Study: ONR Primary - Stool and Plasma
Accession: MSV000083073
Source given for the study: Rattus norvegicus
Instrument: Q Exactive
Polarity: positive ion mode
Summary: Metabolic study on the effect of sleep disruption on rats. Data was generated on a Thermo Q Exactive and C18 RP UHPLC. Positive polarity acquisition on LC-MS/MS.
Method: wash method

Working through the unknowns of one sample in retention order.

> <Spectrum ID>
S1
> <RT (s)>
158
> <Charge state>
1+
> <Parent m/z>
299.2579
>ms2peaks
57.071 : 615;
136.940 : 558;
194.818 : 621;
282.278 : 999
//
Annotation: Tentative composition C18H35O3+.

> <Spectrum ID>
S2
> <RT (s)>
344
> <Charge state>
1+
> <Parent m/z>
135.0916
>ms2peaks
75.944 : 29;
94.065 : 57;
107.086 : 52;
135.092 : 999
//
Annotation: Ion formula C8H11N2+; adduct and structure open.

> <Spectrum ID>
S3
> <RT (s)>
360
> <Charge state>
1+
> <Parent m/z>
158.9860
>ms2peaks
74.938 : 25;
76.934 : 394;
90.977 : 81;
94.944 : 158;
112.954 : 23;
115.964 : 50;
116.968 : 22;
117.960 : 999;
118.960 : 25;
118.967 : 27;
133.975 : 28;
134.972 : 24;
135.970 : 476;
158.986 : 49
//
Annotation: Reads as inorganic or metal-containing ion.
